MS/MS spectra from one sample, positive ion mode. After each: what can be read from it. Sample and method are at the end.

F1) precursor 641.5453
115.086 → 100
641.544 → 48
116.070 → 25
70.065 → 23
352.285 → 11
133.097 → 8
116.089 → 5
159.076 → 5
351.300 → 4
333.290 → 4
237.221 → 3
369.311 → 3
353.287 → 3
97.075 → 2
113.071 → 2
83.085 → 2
Ion C37H73N2O6+, likely [M+H]+ of C37H72N2O6; structure open. Likely class: Carboxylic acids and derivatives. Estimated probability 0.84. Retention 19.6 min.
Peaks: 641.544 C37H73N2O6+ (precursor); 352.285 C21H38NO3+; 351.300 C21H39N2O2+; 159.076 C6H11N2O3+; 133.097 C5H13N2O2+; 116.070 C5H10NO2+; 115.086 C5H11N2O+; 70.065 C4H8N+

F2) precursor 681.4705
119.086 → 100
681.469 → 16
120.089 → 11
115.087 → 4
Best ion formula, uncertain: C42H65O7+. Another ion of the same compound would help confirm this. Estimated probability 0.64. Retention 20.1 min.
Peaks: 681.469 C42H65O7+ (precursor); 119.086 C9H11+

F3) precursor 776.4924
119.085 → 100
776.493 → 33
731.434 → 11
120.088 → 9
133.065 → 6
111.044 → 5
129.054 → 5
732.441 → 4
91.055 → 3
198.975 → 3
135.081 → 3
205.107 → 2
Mass differences fit C2H7N to 731.434. By mass alone: 119.085 C9H11+. Retention 19.2 min.

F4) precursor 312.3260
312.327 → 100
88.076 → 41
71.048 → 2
Ion C20H42NO+, likely [M+H]+ of C20H41NO; structure open. Estimated probability 0.99. Retention 17.0 min.
Peaks: 312.327 C20H42NO+ (precursor); 88.076 C4H10NO+; 71.048 C4H7O+
Structure candidates for C20H41NO [M+H]+, most likely first: N-hexadecylbutanamide, CCCCCCCCCCCCCCCCNC(=O)CCC: 21%; N-hexadecyl-2-methylpropanamide, CCCCCCCCCCCCCCCCNC(=O)C(C)C: 3%; other: 76%

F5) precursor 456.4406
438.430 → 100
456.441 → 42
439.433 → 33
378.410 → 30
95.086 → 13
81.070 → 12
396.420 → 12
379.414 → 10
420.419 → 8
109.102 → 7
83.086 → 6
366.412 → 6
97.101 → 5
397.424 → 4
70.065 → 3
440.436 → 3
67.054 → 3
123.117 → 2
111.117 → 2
Probably Cer 28:0;O2, C28H57NO3, as [M+H]+. Estimated probability 0.85. Retention 19.3 min.
Peaks: 456.441 C28H58NO3+ (precursor); 438.430 C28H56NO2+ loss of H2O; 420.419 C28H54NO+ loss of 2 H2O; 396.420 C26H54NO+ loss of C2H4O2; 378.410 C26H52N+ loss of C2H6O3; 109.102 C8H13+; 97.101 C7H13+; 95.086 C7H11+; 83.086 C6H11+; 81.070 C6H9+

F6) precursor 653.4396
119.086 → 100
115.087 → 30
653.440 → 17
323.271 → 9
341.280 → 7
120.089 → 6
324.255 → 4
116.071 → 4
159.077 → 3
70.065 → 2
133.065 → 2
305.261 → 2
Best ion formula, uncertain: C40H61O7+. Another ion of the same compound would help confirm this. Estimated probability 0.74. Retention 19.3 min.
Peaks: 653.440 C40H61O7+ (precursor); 323.271 C24H35+; 119.086 C9H11+

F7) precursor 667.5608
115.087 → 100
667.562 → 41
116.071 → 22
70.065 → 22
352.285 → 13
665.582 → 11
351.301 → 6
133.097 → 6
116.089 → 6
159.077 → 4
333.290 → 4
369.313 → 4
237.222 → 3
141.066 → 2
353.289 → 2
Ion C39H75N2O6+, likely [M+H]+ of C39H74N2O6; structure open. Likely class: Carboxylic acids and derivatives. Estimated probability 0.87. Retention 19.8 min.
Peaks: 667.562 C39H75N2O6+ (precursor); 352.285 C21H38NO3+; 133.097 C5H13N2O2+; 116.071 C5H10NO2+; 115.087 C5H11N2O+; 70.065 C4H8N+
Structure candidates for C39H74N2O6 [M+H]+, most likely first: CCCCCCC=CCCCCCCCC(O)CC(=O)OC(CCCCCCCCCCCCC)CC(=O)NC(CCCN)C(=O)O (in silico): 11%; other: 89%

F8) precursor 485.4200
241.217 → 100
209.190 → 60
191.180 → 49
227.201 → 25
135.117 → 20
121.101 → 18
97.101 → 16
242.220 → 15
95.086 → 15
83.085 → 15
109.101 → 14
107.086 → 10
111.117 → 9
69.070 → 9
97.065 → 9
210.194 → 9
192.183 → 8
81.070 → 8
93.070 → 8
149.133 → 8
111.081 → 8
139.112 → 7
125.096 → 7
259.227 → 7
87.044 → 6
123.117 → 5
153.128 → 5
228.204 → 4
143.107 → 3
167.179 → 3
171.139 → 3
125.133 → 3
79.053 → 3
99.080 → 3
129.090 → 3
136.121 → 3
Best ion formula, uncertain: C29H57O5+. Estimated probability 0.72. Retention 17.9 min.
Peaks: 259.227 C15H31O3+; 241.217 C15H29O2+; 227.201 C14H27O2+; 209.190 C14H25O+; 191.180 C14H23+; 153.128 C10H17O+; 149.133 C11H17+; 139.112 C9H15O+; 135.117 C10H15+; 125.096 C8H13O+; 123.117 C9H15+; 121.101 C9H13+; 111.117 C8H15+; 111.081 C7H11O+; 109.101 C8H13+; 107.086 C8H11+; 97.101 C7H13+; 97.065 C6H9O+; 95.086 C7H11+; 93.070 C7H9+; 87.044 C4H7O2+; 83.085 C6H11+; 81.070 C6H9+; 69.070 C5H9+

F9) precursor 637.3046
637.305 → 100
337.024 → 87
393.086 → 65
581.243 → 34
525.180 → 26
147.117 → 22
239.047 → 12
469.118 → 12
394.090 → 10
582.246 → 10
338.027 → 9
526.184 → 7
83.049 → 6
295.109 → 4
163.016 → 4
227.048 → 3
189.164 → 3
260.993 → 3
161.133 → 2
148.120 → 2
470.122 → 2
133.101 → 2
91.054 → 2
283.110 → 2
Best ion formula, uncertain: C33H51O8P2+. Estimated probability 0.58. Retention 15.7 min.
Peaks: 637.305 C33H51O8P2+ (precursor); 581.243 C29H43O8P2+ loss of C4H8; 525.180 C25H35O8P2+ loss of C8H16; 469.118 C21H27O8P2+ loss of C12H24; 393.086 C15H23O8P2+; 163.016 C5H8O4P+; 147.117 C11H15+; 83.049 C5H7O+

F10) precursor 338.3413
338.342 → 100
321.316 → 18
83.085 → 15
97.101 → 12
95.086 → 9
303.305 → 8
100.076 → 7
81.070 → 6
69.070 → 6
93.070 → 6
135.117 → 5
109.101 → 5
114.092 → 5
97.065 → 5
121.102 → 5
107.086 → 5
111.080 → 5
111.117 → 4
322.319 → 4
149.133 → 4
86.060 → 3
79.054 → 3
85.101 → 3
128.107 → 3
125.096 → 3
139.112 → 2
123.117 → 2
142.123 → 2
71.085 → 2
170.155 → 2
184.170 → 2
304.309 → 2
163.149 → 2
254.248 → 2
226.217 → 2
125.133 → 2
Ion C22H44NO+, likely [M+H]+ of C22H43NO; structure open. Likely class: Fatty Acyls. Estimated probability 0.96. Retention 17.8 min.
Peaks: 338.342 C22H44NO+ (precursor); 321.316 C22H41O+ loss of NH3; 303.305 C22H39+ loss of H2O + NH3; 254.248 C16H32NO+ loss of C6H12; 226.217 C14H28NO+ loss of C8H16; 184.170 C11H22NO+ loss of C11H22; 170.155 C10H20NO+ loss of C12H24; 163.149 C12H19+ loss of C10H25NO; 149.133 C11H17+ loss of C11H27NO; 142.123 C8H16NO+ loss of C14H28; 139.112 C9H15O+ loss of C13H29N; 135.117 C10H15+; 128.107 C7H14NO+; 125.133 C9H17+; 125.096 C8H13O+; 123.117 C9H15+; 121.102 C9H13+; 114.092 C6H12NO+; 111.117 C8H15+; 111.080 C7H11O+; 109.101 C8H13+; 107.086 C8H11+; 100.076 C5H10NO+; 97.101 C7H13+; 97.065 C6H9O+; 95.086 C7H11+; 93.070 C7H9+; 86.060 C4H8NO+; 85.101 C6H13+; 83.085 C6H11+; 81.070 C6H9+; 79.054 C6H7+; 71.085 C5H11+; 69.070 C5H9+

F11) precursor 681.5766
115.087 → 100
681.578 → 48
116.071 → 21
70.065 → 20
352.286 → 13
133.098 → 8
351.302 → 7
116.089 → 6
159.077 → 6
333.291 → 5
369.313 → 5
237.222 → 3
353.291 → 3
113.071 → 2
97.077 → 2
Tentatively CCCCCCCCCCCCCC(CC(=O)NC(CCCN)C(=O)O)OC(=O)CC(O)CCCCCCCC1CC1CCCCCC or a related isomer (C40H76N2O6, [M+H]+). Likely class: Carboxylic acids and derivatives. Estimated probability 0.53. Retention 21.0 min.
Peaks: 681.578 C40H77N2O6+ (precursor); 352.286 C21H38NO3+; 333.291 C21H37N2O+; 159.077 C6H11N2O3+; 133.098 C5H13N2O2+; 116.071 C5H10NO2+; 115.087 C5H11N2O+; 70.065 C4H8N+
Structure candidates for C40H76N2O6 [M+H]+, most likely first: CCCCCCCCCCCCCC(CC(=O)NC(CCCN)C(=O)O)OC(=O)C(O)CCCCCCCCC1CC1CCCCCC: 30%; CCCCCCCCCCCCCC(CC(=O)NC(CCCN)C(=O)O)OC(=O)CC(O)CCCCCCCC1CC1CCCCCC: 30%; other: 40%

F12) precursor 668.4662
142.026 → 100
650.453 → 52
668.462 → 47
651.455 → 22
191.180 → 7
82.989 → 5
Candidate ion formulas, none certain: C35H68NNaO7P+ (score 0.24, explains 100%). Mass differences fit H2O to 650.453. Retention 14.5 min.

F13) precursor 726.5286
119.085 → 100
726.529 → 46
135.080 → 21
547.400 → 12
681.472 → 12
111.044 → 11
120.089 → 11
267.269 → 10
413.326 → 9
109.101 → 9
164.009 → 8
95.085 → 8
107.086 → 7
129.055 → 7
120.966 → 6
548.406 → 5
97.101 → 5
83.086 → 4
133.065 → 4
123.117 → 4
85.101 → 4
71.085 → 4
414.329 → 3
Candidate ion formulas, none certain: C44H72NO7+ (score 0.46, explains 91%). Mass differences fit C2H7N to 681.472. By mass alone: 119.085 C9H11+, 107.086 C8H11+, 95.085 C7H11+. Retention 19.9 min.

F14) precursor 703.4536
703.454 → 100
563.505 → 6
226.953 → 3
Best ion formula, uncertain: C42H64NaO7+. Another ion of the same compound would help confirm this. Retention 19.9 min.

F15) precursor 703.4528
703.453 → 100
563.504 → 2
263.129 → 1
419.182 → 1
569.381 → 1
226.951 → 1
Best ion formula, uncertain: C42H64NaO7+. Another ion of the same compound would help confirm this. Estimated probability 0.71. Retention 20.1 min.
Peaks: 703.453 C42H64NaO7+ (precursor); 419.182 C24H28NaO5+; 263.129 C15H19O4+

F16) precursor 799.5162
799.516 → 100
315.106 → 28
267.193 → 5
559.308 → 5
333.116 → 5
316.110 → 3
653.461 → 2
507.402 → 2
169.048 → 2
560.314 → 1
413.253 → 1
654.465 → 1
Best ion formula, uncertain: C41H76NaO13+. Estimated probability 0.68. Retention 17.9 min.

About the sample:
Source: Burkholderia cenocepacia
Mass spectrometer: impact II
Preparation in this study: Cultures extracted with ethyl acetate or C18 SPE; extracts analysed by UPLC-HRMS/MS on a Bruker impact II in positive mode.
Genotype: hmgA mutant (pyomelanin-producing)
Medium: M9 minimal medium
Strain: K56-2
Method: positive mode, impact II
Title: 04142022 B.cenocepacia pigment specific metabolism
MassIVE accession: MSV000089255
